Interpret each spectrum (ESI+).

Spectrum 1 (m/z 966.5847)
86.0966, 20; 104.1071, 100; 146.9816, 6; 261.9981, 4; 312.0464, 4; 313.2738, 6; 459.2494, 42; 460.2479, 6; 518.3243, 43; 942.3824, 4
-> By mass alone: 104.1071 C5H14NO+, 86.0966 C5H12N+. Commonly read as 104.1071 (choline), 86.0966 (leucine or isoleucine immonium), though other structures fit. tR 405 s.

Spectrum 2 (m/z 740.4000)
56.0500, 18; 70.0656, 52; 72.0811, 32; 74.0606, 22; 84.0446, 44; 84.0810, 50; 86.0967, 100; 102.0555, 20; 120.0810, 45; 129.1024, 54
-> By mass alone: 120.0810 C8H10N+, 102.0555 C4H8NO2+, 86.0967 C5H12N+, 84.0810 C5H10N+, 84.0446 C4H6NO+, 74.0606 C3H8NO+, 72.0811 C4H10N+, 70.0656 C4H8N+, 56.0500 C3H6N+. Commonly read as 120.0810 (phenylalanine immonium), 86.0967 (leucine or isoleucine immonium), 84.0810 (lysine or pipecolate immonium), though other structures fit. tR 258 s.

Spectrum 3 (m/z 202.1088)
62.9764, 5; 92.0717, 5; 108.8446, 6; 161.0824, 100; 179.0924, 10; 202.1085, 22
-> Ion formula probably C10H12N5+. tR 647 s.
Peak assignments: m/z 161.0824 C8H9N4+ (C2H3N lost); m/z 202.1085 C10H12N5+ precursor

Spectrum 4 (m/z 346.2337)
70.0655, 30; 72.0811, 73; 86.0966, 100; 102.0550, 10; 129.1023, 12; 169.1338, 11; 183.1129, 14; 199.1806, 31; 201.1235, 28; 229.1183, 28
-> Tentatively Leu-Thr-Ile, CCC(C)C(NC(=O)C(NC(=O)C(N)CC(C)C)C(C)O)C(=O)O or a related isomer (C16H31N3O5, [M+H]+). Likely class: Polypeptides. tR 39 s.
Peak assignments: m/z 70.0655 C4H8N+; m/z 72.0811 C4H10N+; m/z 86.0966 C5H12N+; m/z 102.0550 C4H8NO2+; m/z 169.1338 C9H17N2O+; m/z 183.1129 C9H15N2O2+; m/z 199.1806 C11H23N2O+; m/z 201.1235 C9H17N2O3+; m/z 229.1183 C10H17N2O4+

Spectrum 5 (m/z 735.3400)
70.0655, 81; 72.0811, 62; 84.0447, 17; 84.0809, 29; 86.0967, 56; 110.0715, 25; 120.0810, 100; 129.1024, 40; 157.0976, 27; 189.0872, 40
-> By mass alone: 157.0976 C7H13N2O2+, 120.0810 C8H10N+, 110.0715 C5H8N3+, 86.0967 C5H12N+, 84.0809 C5H10N+, 84.0447 C4H6NO+, 72.0811 C4H10N+, 70.0655 C4H8N+. Commonly read as 120.0810 (phenylalanine immonium), 110.0715 (histidine immonium), 86.0967 (leucine or isoleucine immonium), though other structures fit. tR 141 s.

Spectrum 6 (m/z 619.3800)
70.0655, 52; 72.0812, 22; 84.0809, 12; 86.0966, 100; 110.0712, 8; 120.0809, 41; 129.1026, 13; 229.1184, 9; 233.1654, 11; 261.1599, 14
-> By mass alone: 120.0809 C8H10N+, 110.0712 C5H8N3+, 86.0966 C5H12N+, 84.0809 C5H10N+, 72.0812 C4H10N+, 70.0655 C4H8N+. Commonly read as 120.0809 (phenylalanine immonium), 86.0966 (leucine or isoleucine immonium), 70.0655 (proline immonium), though other structures fit. tR 233 s.

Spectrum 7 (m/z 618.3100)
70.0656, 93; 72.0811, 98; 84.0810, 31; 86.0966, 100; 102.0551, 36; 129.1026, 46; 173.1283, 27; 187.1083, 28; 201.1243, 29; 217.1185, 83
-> By mass alone: 102.0551 C4H8NO2+, 86.0966 C5H12N+, 84.0810 C5H10N+, 72.0811 C4H10N+, 70.0656 C4H8N+. Commonly read as 86.0966 (leucine or isoleucine immonium), 84.0810 (lysine or pipecolate immonium), 70.0656 (proline immonium), though other structures fit. tR 37 s.

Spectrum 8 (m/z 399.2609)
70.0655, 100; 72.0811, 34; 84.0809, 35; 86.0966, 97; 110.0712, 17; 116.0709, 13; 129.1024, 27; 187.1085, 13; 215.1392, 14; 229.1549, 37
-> C19H35N4O5+; most likely C19H34N4O5 as [M+H]+. No structure assigned. This scan alone may not settle the call. tR 81 s.
Peak assignments: m/z 70.0655 C4H8N+; m/z 72.0811 C4H10N+; m/z 84.0809 C5H10N+; m/z 86.0966 C5H12N+; m/z 110.0712 C5H8N3+; m/z 116.0709 C5H10NO2+; m/z 187.1085 C8H15N2O3+; m/z 215.1392 C10H19N2O3+; m/z 229.1549 C11H21N2O3+

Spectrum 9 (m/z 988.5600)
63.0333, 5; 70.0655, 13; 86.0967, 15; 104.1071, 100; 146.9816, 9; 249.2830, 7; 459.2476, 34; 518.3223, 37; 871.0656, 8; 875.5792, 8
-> By mass alone: 104.1071 C5H14NO+, 86.0967 C5H12N+, 70.0655 C4H8N+. Commonly read as 104.1071 (choline), 86.0967 (leucine or isoleucine immonium), though other structures fit. tR 406 s.

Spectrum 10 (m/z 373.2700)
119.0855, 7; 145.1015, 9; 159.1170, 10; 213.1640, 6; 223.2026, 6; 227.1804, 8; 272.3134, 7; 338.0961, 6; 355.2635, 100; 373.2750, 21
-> By mass alone: 159.1170 C12H15+, 145.1015 C11H13+, 119.0855 C9H11+. tR 335 s.

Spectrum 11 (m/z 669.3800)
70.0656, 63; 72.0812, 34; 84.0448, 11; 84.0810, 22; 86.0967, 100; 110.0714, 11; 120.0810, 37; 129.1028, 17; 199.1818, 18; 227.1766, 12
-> Formula candidates: C30H57N2O14+ (score 0.10, explains 82%). By mass alone: 120.0810 C8H10N+, 110.0714 C5H8N3+, 86.0967 C5H12N+, 84.0810 C5H10N+, 84.0448 C4H6NO+, 72.0812 C4H10N+, 70.0656 C4H8N+. Commonly read as 120.0810 (phenylalanine immonium), 86.0967 (leucine or isoleucine immonium), 84.0810 (lysine or pipecolate immonium), though other structures fit. tR 234 s.

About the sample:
Organism: Mus musculus
Instrument: Q Exactive
Preparation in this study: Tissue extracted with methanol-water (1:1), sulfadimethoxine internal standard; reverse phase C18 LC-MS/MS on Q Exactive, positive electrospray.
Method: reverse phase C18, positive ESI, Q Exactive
Extract: methanol-water (1:1)
Material: duodenum
Title: ABX 3D Mouse Plates 1-16
Keywords: 3DMouse
MassIVE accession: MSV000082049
